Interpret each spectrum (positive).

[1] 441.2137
441.212 (100) "C23H29N4O5+ (precursor)"
285.112 (21) "C17H17O4+"
267.101 (21) "C17H15O3+"
225.091 (38) "C15H13O2+"
206.117 (25) "C12H16NO2+"
157.109 (19) "C6H13N4O+"
120.081 (17) "C8H10N+"
116.071 (43) "C5H10NO2+"
115.087 (20) "C5H11N2O+"
98.060 (68) "C5H8NO+"
97.076 (31) "C5H9N2+"
86.097 (34) "C5H12N+"
72.081 (43) "C4H10N+"
70.065 (48) "C4H8N+"
-> C23H29N4O5+; most likely C23H28N4O5 as [M+H]+. No structure assigned. Confidence 0.74. Retention time: 3.0 min.
Possible structures for C23H28N4O5 [M+H]+ (probability): N=C(N)NCCCCNC(=O)C1c2cc(CCC(=O)O)ccc2OC1c1ccc(O)cc1 (in silico) (0.13); N=C(N)NCCCCNC(=O)C1C(c2ccc(O)cc2)C(C(=O)O)C1c1ccc(O)cc1 (in silico) (0.03); none of these (0.84)

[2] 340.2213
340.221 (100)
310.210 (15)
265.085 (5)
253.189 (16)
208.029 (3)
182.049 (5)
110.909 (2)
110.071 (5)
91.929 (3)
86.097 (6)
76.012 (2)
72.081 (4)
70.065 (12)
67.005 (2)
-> By mass alone: 110.071 C5H8N3+, 86.097 C5H12N+, 72.081 C4H10N+, 70.065 C4H8N+. Retention time: 3.0 min.

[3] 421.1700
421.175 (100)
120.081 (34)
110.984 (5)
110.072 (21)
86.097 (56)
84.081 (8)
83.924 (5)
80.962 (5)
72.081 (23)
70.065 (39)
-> By mass alone: 120.081 C8H10N+, 86.097 C5H12N+, 84.081 C5H10N+, 72.081 C4H10N+, 70.065 C4H8N+. Retention time: 3.0 min.

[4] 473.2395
473.238 (45) "C24H33N4O6+ (precursor)"
297.112 (14) "C18H17O4+"
255.102 (8) "C16H15O3+"
243.134 (8) "C11H19N2O4+"
215.139 (6) "C10H19N2O3+"
131.129 (19) "C5H15N4+"
130.087 (6) "C6H12NO2+"
120.081 (14) "C8H10N+"
114.103 (39) "C5H12N3+"
86.097 (100) "C5H12N+"
84.081 (14) "C5H10N+"
84.044 (6) "C4H6NO+"
72.081 (74) "C4H10N+"
70.065 (24) "C4H8N+"
-> Best ion formula, uncertain: C24H33N4O6+. This ion alone may not settle the call. Confidence 0.65. Retention time: 3.0 min.

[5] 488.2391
488.240 (7) "C25H34N3O7+ (precursor)"
166.182 (5)
166.050 (88) "C8H8NO3+"
138.055 (9) "C7H8NO2+"
136.075 (5) "C8H10NO+"
129.102 (5) "C6H13N2O+"
122.060 (17) "C7H8NO+"
120.081 (18) "C8H10N+"
116.071 (6) "C5H10NO2+"
102.055 (6) "C4H8NO2+"
86.097 (100) "C5H12N+"
84.081 (10) "C5H10N+"
72.081 (11) "C4H10N+"
70.065 (21) "C4H8N+"
-> Best ion formula, uncertain: C25H34N3O7+. This ion alone may not settle the call. Confidence 0.52. Retention time: 3.1 min.

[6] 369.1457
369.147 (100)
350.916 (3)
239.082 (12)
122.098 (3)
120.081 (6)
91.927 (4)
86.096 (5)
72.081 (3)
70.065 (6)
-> By mass alone: 120.081 C8H10N+, 86.096 C5H12N+, 72.081 C4H10N+, 70.065 C4H8N+. Retention time: 3.2 min.

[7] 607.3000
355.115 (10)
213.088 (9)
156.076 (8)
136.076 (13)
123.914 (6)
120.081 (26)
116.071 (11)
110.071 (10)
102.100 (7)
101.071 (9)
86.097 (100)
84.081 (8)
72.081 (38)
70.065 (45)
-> By mass alone: 156.076 C6H10N3O2+, 136.076 C8H10NO+, 120.081 C8H10N+, 116.071 C5H10NO2+, 110.071 C5H8N3+, 101.071 C4H9N2O+, 86.097 C5H12N+, 84.081 C5H10N+, 72.081 C4H10N+, 70.065 C4H8N+. Retention time: 3.2 min.

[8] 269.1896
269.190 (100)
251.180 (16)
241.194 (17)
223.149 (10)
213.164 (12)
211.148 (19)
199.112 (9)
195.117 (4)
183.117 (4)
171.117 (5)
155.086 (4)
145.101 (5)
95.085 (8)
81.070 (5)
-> Neutral losses: H2O to 251.180, C2H6O to 223.149. By mass alone: 171.117 C13H15+, 155.086 C12H11+, 145.101 C11H13+, 95.085 C7H11+, 81.070 C6H9+. Retention time: 3.2 min.

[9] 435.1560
435.156 (100) "C19H28N2NaO6S+ (precursor)"
417.145 (4) "C19H26N2NaO5S+ (loss of H2O)"
361.082 (2) "C15H18N2NaO5S+ (loss of C4H10O)"
305.092 (10) "C13H18N2NaO3S+"
287.160 (1) "C13H23N2O5+"
259.165 (3) "C12H23N2O4+"
187.994 (1)
146.081 (7) "C6H12NO3+"
120.081 (1) "C8H10N+"
100.076 (1) "C5H10NO+"
88.039 (1) "C3H6NO2+"
86.097 (11) "C5H12N+"
72.081 (6) "C4H10N+"
70.065 (4) "C4H8N+"
-> C19H28N2NaO6S+; most likely C19H28N2O6S as [M+Na]+. No structure assigned. A better scan would help confirm this. Confidence 0.82. Retention time: 3.2 min.
Possible structures for C19H28N2O6S [M+Na]+ (probability): CC(C)(CO)C(O)C(=O)NCCC(=O)NCCSC(=O)C(O)c1ccccc1 (in silico) (0.13); CC(C)(CO)C(O)C(=O)NCCC(=O)NCCSC(=O)Cc1ccc(O)cc1 (in silico) (0.04); none of these (0.83)

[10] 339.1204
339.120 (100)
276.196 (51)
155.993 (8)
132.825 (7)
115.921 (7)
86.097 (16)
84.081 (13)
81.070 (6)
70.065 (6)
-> By mass alone: 86.097 C5H12N+, 84.081 C5H10N+, 81.070 C6H9+, 70.065 C4H8N+. Retention time: 3.2 min.

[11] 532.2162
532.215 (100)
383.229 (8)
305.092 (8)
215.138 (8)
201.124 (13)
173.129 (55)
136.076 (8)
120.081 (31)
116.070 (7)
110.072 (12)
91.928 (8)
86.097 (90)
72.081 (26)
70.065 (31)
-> By mass alone: 173.129 C8H17N2O2+, 136.076 C8H10NO+, 120.081 C8H10N+, 116.070 C5H10NO2+, 86.097 C5H12N+, 72.081 C4H10N+, 70.065 C4H8N+. Retention time: 3.2 min.

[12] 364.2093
364.210 (100) "C18H31NNaO5+ (precursor)"
346.200 (38) "C18H29NNaO4+ (loss of H2O)"
251.125 (14) "C12H20NaO4+"
237.008 (2)
233.114 (4) "C12H18NaO3+"
163.840 (2)
154.084 (3) "C6H13NNaO2+"
116.070 (2) "C5H10NO2+"
107.049 (2) "C7H7O+"
86.096 (4) "C5H12N+"
83.934 (2)
72.081 (2) "C4H10N+"
-> C18H31NNaO5+; most likely C18H31NO5 as [M+Na]+. No structure assigned. Confidence 0.79. Retention time: 3.3 min.

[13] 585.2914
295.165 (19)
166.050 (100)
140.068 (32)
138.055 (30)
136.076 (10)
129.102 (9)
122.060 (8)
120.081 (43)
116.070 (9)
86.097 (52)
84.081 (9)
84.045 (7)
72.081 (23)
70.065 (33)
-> By mass alone: 138.055 C7H8NO2+, 136.076 C8H10NO+, 129.102 C6H13N2O+, 122.060 C7H8NO+, 120.081 C8H10N+, 116.070 C5H10NO2+, 86.097 C5H12N+, 84.081 C5H10N+, 84.045 C4H6NO+, 72.081 C4H10N+, 70.065 C4H8N+. Retention time: 3.3 min.

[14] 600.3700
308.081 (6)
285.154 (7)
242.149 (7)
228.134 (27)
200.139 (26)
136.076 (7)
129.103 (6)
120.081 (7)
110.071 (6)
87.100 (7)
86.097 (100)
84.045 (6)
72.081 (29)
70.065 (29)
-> By mass alone: 136.076 C8H10NO+, 129.103 C6H13N2O+, 120.081 C8H10N+, 110.071 C5H8N3+, 86.097 C5H12N+, 84.045 C4H6NO+, 72.081 C4H10N+, 70.065 C4H8N+. Retention time: 3.4 min.

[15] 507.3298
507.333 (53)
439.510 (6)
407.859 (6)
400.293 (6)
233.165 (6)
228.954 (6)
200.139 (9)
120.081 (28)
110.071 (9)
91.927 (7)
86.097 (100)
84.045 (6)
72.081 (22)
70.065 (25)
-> By mass alone: 120.081 C8H10N+, 110.071 C5H8N3+, 86.097 C5H12N+, 84.045 C4H6NO+, 72.081 C4H10N+, 70.065 C4H8N+. Retention time: 3.4 min.

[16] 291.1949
291.195 (63) "C18H27O3+ (precursor)"
273.185 (37) "C18H25O2+ (loss of H2O)"
166.086 (100)
149.096 (11) "C10H13O+"
135.081 (22) "C9H11O+"
131.085 (10) "C10H11+"
109.065 (8) "C7H9O+"
107.086 (6) "C8H11+"
105.070 (6) "C8H9+"
95.085 (6) "C7H11+"
95.049 (7) "C6H7O+"
86.097 (6)
81.070 (10) "C6H9+"
67.055 (11) "C5H7+"
-> The ion is C18H27O3+. Confidence 0.99. Retention time: 3.4 min.

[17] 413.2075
413.202 (5) "C23H29N2O5+ (precursor)"
395.288 (5)
395.242 (16)
325.106 (5) "C19H17O5+ (loss of C4H12N2)"
267.170 (62) "C14H23N2O3+"
250.144 (24) "C14H20NO3+"
177.055 (17) "C10H9O3+"
147.044 (100) "C9H7O2+"
137.060 (5) "C8H9O2+"
119.049 (4)
110.071 (4)
86.097 (11) "C5H12N+"
72.081 (23) "C4H10N+"
70.065 (10) "C4H8N+"
-> C23H29N2O5+; most likely C23H28N2O5 as [M+H]+. No structure assigned. Class: Cinnamic acids and derivatives. A better scan would help confirm this. Confidence 0.89. Retention time: 3.4 min.
Possible structures for C23H28N2O5 [M+H]+ (probability): COc1cc(C=CC(=O)NCCCCNC(=O)CCc2ccc(O)cc2)ccc1O (in silico) (0.13); none of these (0.87)

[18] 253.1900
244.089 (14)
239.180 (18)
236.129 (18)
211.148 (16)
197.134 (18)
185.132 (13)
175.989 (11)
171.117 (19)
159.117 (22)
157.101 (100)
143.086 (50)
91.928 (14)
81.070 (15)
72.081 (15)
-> By mass alone: 81.070 C6H9+, 72.081 C4H10N+. Ranked ion formulas (unconfirmed): C14H25N2O2+ 0.16. Retention time: 3.5 min.

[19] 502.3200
136.077 (5)
133.086 (8) "C6H13O3+"
131.070 (100) "C6H11O3+"
120.080 (6)
116.071 (6)
103.075 (24) "C5H11O2+"
89.060 (13) "C4H9O2+"
86.097 (36)
84.081 (6)
72.081 (26)
70.065 (13)
70.029 (5)
60.082 (5)
59.050 (72) "C3H7O+"
-> Best ion formula, uncertain: C22H48NO11+. Confidence 0.59. Retention time: 3.6 min.

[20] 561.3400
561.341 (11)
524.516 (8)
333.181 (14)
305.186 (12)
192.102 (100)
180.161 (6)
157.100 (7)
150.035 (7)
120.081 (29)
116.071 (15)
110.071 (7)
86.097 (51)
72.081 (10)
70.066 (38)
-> By mass alone: 120.081 C8H10N+, 116.071 C5H10NO2+, 110.071 C5H8N3+, 86.097 C5H12N+, 72.081 C4H10N+, 70.066 C4H8N+. Retention time: 3.6 min.

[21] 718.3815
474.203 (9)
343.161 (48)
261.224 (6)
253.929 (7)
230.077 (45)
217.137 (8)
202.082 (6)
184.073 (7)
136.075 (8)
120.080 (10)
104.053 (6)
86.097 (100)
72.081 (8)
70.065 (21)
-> By mass alone: 120.080 C8H10N+, 86.097 C5H12N+, 72.081 C4H10N+, 70.065 C4H8N+. Retention time: 3.6 min.

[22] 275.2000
275.200 (100) "C18H27O2+ (precursor)"
208.882 (6)
159.117 (9) "C12H15+"
150.091 (48)
147.117 (22) "C11H15+"
145.101 (7) "C11H13+"
133.101 (26) "C10H13+"
131.086 (11) "C10H11+"
119.086 (10) "C9H11+"
105.070 (19) "C8H9+"
95.086 (8) "C7H11+"
93.070 (6) "C7H9+"
81.070 (20) "C6H9+"
55.055 (6) "C4H7+"
-> The ion is C18H27O2+. Confidence 1.00. Retention time: 3.6 min.

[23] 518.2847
468.104 (5)
437.298 (7)
201.126 (5)
195.869 (5)
156.077 (8)
146.982 (7) "C2H5NaO4P+"
120.081 (10) "C8H10N+"
110.071 (20)
104.107 (100) "C5H14NO+"
86.097 (40) "C5H12N+"
72.081 (5) "C4H10N+"
70.066 (6) "C4H8N+"
-> C23H46NNaO8P+; most likely C23H46NO8P as [M+Na]+. No structure assigned. Class: Glycerophospholipids. Confidence 0.75. Retention time: 3.6 min.

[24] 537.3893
537.390 (39) "C30H53N2O6+ (precursor)"
501.371 (7) "C30H49N2O4+ (loss of 2 H2O)"
276.172 (9)
272.855 (7)
248.176 (38)
181.097 (11) "C9H13N2O2+"
148.004 (14)
147.113 (26) "C6H15N2O2+"
130.086 (39) "C6H12NO2+"
129.102 (44) "C6H13N2O+"
91.928 (7)
86.097 (55) "C5H12N+"
84.081 (100) "C5H10N+"
70.065 (25) "C4H8N+"
-> C30H53N2O6+; most likely C30H52N2O6 as [M+H]+. No structure assigned. Confidence 0.87. Retention time: 3.6 min.

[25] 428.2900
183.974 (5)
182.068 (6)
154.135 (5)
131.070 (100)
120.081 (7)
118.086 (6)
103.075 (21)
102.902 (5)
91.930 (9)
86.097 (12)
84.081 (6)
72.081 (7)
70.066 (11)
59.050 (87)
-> Ranked ion formulas (unconfirmed): C25H38N3O3+ 0.72. The first would be C25H37N3O3 as [M+H]+. Under C25H38N3O3+: assigned ions: 131.070 C6H11O3+, 120.081 C8H10N+, 118.086 C5H12NO2+, 103.075 C5H11O2+, 86.097 C5H12N+, 84.081 C5H10N+, 72.081 C4H10N+, 70.066 C4H8N+, 59.050 C3H7O+. Retention time: 3.7 min.

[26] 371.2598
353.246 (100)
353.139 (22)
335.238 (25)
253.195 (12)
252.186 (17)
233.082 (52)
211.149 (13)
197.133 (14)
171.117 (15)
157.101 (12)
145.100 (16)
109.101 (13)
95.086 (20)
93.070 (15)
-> Neutral losses: 2 H2O to 335.238. By mass alone: 171.117 C13H15+, 157.101 C12H13+, 109.101 C8H13+, 95.086 C7H11+, 93.070 C7H9+. Retention time: 3.7 min.

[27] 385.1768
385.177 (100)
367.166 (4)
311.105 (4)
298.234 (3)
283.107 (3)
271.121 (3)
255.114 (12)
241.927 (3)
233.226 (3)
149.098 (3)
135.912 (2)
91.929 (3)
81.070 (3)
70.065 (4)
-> Neutral losses: H2O to 367.166. By mass alone: 81.070 C6H9+, 70.065 C4H8N+. Retention time: 3.7 min.

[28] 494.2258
494.227 (69) "C25H33N3NaO6+ (precursor)"
236.887 (7)
202.084 (100) "C10H13NNaO2+"
184.073 (14) "C10H11NNaO+"
158.919 (5)
147.066 (8) "C6H11O4+"
130.065 (8) "C9H8N+"
116.071 (8) "C5H10NO2+"
104.107 (5) "C5H14NO+"
102.108 (6)
91.929 (6)
86.096 (10) "C5H12N+"
72.081 (7) "C4H10N+"
57.006 (5)
-> Best ion formula, uncertain: C25H33N3NaO6+. This ion alone may not settle the call. Confidence 0.61. Retention time: 3.7 min.

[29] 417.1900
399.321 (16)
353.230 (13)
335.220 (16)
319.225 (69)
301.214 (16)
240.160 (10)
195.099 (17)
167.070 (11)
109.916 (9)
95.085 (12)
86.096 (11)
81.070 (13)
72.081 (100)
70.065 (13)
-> By mass alone: 95.085 C7H11+, 86.096 C5H12N+, 81.070 C6H9+, 72.081 C4H10N+, 70.065 C4H8N+. Retention time: 3.8 min.

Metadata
Species: Mus musculus
MS platform: Q Exactive
Sample metadata: extract: methanol-water (1:1); material: esophagus; method: reverse phase C18, positive ESI, Q Exactive
Dataset: ABX 3D Mouse Plates 1-16
MassIVE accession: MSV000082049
